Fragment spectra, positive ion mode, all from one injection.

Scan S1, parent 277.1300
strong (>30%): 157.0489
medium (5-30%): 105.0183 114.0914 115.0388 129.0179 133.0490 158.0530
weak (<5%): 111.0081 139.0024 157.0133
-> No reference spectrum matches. No formula scored well. By mass alone: 115.0388 C5H7O3+, 105.0183 C3H5O4+. RT 376 s.

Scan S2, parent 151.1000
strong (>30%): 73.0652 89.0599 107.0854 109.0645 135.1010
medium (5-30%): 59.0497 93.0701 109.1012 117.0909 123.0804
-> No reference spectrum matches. No formula scored well. By mass alone: 109.1012 C8H13+, 107.0854 C8H11+, 93.0701 C7H9+. RT 376 s.

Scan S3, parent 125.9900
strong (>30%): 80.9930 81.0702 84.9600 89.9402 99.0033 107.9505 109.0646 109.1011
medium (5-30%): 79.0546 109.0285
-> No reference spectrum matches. No formula scored well. RT 377 s.

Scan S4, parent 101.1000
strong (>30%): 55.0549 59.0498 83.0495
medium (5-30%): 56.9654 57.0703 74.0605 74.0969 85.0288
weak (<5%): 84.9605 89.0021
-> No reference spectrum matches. No formula scored well. RT 377 s.

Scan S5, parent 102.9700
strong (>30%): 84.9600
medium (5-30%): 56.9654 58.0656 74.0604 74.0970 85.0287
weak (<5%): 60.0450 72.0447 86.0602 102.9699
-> Likely inorganic or metal-containing ion. A better scan would help confirm this. (p = 0.78). RT 378 s.

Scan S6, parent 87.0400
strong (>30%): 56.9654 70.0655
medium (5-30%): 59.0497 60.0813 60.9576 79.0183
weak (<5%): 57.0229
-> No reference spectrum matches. No formula scored well. RT 378 s.

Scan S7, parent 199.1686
strong (>30%): 69.0704 [C5H9+ (C7H14O2 lost)] 111.1168 [C8H15+ (C4H8O2 lost)]
medium (5-30%): 74.0969 83.0858 [C6H11+ (C6H12O2 lost)] 96.9611 106.9919 114.9715 128.9504 135.9451 158.9604
-> C12H23O2+; most likely C12H22O2 as [M+H]+. No structure assigned. (p = 0.89). RT 380 s.

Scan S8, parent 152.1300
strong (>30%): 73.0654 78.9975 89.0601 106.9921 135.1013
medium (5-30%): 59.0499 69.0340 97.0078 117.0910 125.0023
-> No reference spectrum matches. No formula scored well. RT 380 s.

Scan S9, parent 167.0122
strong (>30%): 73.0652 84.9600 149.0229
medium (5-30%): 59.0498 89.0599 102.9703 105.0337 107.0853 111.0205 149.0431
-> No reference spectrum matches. No formula scored well. By mass alone: 59.0498 C3H7O+. RT 381 s.

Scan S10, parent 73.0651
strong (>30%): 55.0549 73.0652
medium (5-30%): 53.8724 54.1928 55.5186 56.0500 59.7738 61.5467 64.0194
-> Ion formula C4H9O+; adduct and structure open. A better scan would help confirm this. RT 383 s.

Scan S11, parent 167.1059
strong (>30%): 81.0703 [C6H9+ (C4H6O2 lost)] 93.0704 [C7H9+ (C3H6O2 lost)] 107.0857 [C8H11+ (C2H4O2 lost)] 109.0646 [C7H9O+ (C3H6O lost)] 109.1011 [C8H13+ (C2H2O2 lost)] 123.1166 [C9H15+ (CO2 lost)] 133.1011 151.1116
medium (5-30%): 95.0857 [C7H11+ (C3H4O2 lost)] 128.9510
-> C10H15O2+; most likely C10H14O2 as [M+H]+. No structure assigned. (p = 0.76). RT 383 s.
Ranked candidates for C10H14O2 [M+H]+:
  Nepetalactone, CC1=COC(=O)C2C(C)CCC12 (7%)
  Wine lactone, CC1=CC2OC(=O)C(C)C2CC1 (4%)
  not listed (89%)

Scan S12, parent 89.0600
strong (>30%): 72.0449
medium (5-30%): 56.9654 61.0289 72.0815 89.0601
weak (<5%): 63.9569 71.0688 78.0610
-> Ion formula C4H9O2+; adduct and structure open. A better scan would help confirm this. Much of the strong signal is not assigned to this ion. RT 384 s.

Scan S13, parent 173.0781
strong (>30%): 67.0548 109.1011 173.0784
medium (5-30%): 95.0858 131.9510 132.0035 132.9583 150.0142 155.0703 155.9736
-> Tentative composition C6H14NaO4+. Another ion of the same compound would help confirm this. RT 384 s.

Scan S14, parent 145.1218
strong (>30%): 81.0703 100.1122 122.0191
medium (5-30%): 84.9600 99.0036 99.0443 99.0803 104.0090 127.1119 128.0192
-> C8H17O2+; most likely C8H16O2 as [M+H]+. No structure assigned. Much of the strong signal is not assigned to this ion. RT 385 s.

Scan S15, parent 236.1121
strong (>30%): 159.0646 [C7H11O4+ (C2H7NO2 lost)]
medium (5-30%): 59.0497 [C3H7O+ (C6H11NO5 lost)] 89.0601 [C4H9O2+ (C5H9NO4 lost)] 97.1307 101.0600 [C5H9O2+ (C4H9NO4 lost)] 109.1020 [C8H13+ (CH5NO6 lost)] 111.8864 113.9635 191.0592 200.0588
-> [M+NH4]+ of C9H14O6; best candidate, uncertain: triacetin, CC(=O)OCC(COC(C)=O)OC(C)=O. (p = 0.55). RT 385 s.
Ranked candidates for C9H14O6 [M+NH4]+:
  triacetin, CC(=O)OCC(COC(C)=O)OC(C)=O (55%)
  1,1-diacetyloxypropan-2-yl acetate, CC(=O)OC(C)C(OC(C)=O)OC(C)=O (7%)
  not listed (38%)

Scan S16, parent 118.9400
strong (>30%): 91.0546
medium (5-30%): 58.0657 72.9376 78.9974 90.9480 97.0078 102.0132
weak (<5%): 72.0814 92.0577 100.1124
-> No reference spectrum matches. No formula scored well. RT 386 s.

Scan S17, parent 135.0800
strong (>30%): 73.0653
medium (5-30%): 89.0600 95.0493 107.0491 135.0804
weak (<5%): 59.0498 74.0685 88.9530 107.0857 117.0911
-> Ion formula C9H11O+; adduct and structure open. RT 386 s.

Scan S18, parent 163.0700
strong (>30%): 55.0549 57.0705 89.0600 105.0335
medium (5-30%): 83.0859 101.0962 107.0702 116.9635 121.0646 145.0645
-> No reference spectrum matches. No formula scored well. By mass alone: 107.0702 C4H11O3+, 89.0600 C4H9O2+. Commonly read as 89.0600 (polyethylene glycol unit), though other structures fit. RT 387 s.

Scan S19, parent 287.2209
strong (>30%): 119.0854 [C9H11+ (C7H20O4 lost)]
medium (5-30%): 69.0705 [C5H9+] 91.0546 [C7H7+ (C9H24O4 lost)] 95.0494 [C6H7O+ (C10H24O3 lost)] 98.9844 107.0492 [C7H7O+ (C9H24O3 lost)] 111.1169 [C8H15+ (C8H16O4 lost)] 135.0802 [C9H11O+ (C7H20O3 lost)]
weak (<5%): 125.0000 160.9760
-> [M+H]+ of C16H30O4, probably 2,2,4-Trimethyl-1,3-pentadienol diisobutyrate, CC(C)C(=O)OCC(C)(C)C(OC(=O)C(C)C)C(C)C. (p = 0.81). RT 387 s.
Ranked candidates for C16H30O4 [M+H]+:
  2,2,4-Trimethyl-1,3-pentadienol diisobutyrate, CC(C)C(=O)OCC(C)(C)C(OC(=O)C(C)C)C(C)C (81%)
  not listed (19%)

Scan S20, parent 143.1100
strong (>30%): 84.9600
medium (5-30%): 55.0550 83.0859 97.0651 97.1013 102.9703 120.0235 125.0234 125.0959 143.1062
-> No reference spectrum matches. No formula scored well. RT 389 s.

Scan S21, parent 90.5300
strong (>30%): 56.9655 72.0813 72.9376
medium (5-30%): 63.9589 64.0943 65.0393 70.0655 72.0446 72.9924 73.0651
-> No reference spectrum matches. No formula scored well. RT 390 s.

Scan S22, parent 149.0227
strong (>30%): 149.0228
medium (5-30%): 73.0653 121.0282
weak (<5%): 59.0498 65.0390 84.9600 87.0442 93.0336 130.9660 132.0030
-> Ion formula C8H5O3+; adduct and structure open. May be an in-source fragment. RT 391 s.

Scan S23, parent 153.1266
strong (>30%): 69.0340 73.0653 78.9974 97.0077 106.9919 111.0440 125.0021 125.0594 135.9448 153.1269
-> C10H17O+; most likely C10H16O as [M+H]+. No structure assigned. Much of the strong signal is not assigned to this ion. RT 391 s.

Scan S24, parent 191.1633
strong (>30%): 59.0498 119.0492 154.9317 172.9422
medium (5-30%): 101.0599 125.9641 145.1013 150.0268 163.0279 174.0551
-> Tentative composition C10H23O3+. Much of the strong signal is not assigned to this ion. RT 392 s.

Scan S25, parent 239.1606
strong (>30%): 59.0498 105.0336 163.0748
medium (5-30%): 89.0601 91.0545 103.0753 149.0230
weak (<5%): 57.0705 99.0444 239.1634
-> Tentative composition C12H24NaO3+. Another ion of the same compound would help confirm this. RT 392 s.

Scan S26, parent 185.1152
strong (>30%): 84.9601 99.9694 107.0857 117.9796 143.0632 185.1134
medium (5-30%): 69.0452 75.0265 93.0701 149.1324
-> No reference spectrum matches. No formula scored well. RT 394 s.

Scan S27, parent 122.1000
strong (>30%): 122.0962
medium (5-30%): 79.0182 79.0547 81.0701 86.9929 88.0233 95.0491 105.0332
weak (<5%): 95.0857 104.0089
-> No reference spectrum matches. No formula scored well. RT 394 s.

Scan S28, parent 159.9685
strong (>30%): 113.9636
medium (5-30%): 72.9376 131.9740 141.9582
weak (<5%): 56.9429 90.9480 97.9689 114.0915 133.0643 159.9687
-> Likely inorganic or metal-containing ion. (p = 0.80). RT 395 s.

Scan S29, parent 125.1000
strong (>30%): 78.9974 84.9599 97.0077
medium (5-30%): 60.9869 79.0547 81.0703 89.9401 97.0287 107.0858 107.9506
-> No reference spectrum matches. No formula scored well. RT 396 s.

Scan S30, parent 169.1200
strong (>30%): 81.0701 [C6H9+ (C4H8O2 lost)] 93.0702 [C7H9+ (C3H8O2 lost)] 107.0855 [C8H11+ (C2H6O2 lost)] 109.0649 [C7H9O+ (C3H8O lost)] 109.1012 [C8H13+ (C2H4O2 lost)] 123.1167 [C9H15+ (CH2O2 lost)] 151.1114 [C10H15O+ (H2O lost)]
medium (5-30%): 95.0857 [C7H11+ (C3H6O2 lost)] 123.0803 [C8H11O+ (C2H6O lost)] 133.1011 [C10H13+ (2 H2O lost)]
-> C10H17O2+; most likely C10H16O2 as [M+H]+. No structure assigned. (p = 0.85). RT 396 s.

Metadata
Listed for the study as a whole: Bacteria, Fungi
Acquired on: Q Exactive Plus
Sample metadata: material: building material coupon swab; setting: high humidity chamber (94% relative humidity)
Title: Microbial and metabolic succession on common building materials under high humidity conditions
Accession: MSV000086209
